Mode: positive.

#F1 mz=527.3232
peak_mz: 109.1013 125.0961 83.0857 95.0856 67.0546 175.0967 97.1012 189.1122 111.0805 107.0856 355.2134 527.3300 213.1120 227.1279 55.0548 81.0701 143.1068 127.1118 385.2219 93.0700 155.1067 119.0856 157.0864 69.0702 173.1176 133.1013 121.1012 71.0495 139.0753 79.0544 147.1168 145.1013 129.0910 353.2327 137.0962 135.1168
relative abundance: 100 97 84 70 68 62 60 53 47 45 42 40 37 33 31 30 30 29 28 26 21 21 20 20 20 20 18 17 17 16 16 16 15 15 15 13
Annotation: Tentative formulas, best first: C28H47O9+ 0.30. By mass alone: 109.1013 C8H13+, 97.1012 C7H13+, 95.0856 C7H11+, 83.0857 C6H11+, 67.0546 C5H7+. Retention 4.9 min.

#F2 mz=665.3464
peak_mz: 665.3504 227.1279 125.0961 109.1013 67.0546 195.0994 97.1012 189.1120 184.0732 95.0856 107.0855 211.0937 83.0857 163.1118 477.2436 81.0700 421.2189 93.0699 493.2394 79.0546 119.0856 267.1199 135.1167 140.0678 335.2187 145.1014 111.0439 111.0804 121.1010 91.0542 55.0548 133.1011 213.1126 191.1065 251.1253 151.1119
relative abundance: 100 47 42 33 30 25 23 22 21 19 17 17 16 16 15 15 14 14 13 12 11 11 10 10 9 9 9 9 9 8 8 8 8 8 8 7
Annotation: By mass alone: 109.1013 C8H13+, 107.0855 C8H11+, 97.1012 C7H13+, 95.0856 C7H11+, 67.0546 C5H7+. Retention 4.9 min.

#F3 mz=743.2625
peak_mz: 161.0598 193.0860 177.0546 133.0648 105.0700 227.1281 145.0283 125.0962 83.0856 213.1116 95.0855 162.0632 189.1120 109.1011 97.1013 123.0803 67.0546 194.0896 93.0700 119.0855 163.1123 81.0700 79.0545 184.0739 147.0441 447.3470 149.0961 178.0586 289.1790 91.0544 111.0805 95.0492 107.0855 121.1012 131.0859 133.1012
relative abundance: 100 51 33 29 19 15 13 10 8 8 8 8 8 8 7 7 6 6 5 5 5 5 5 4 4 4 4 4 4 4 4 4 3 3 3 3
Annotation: By mass alone: 109.1011 C8H13+, 105.0700 C8H9+, 97.1013 C7H13+, 95.0855 C7H11+, 83.0856 C6H11+. Retention 4.9 min.

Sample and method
Sample origin: Mus musculus
Mass spectrometer: Q Exactive
Preparation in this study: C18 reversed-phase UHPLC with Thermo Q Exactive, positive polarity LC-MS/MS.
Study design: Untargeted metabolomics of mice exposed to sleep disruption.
Treatment: sleep disruption (group not specified)
Strain: C57BL/6N
Method: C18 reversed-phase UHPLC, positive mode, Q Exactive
Title: ONR MouseStudy
Tags: Sleep disruption
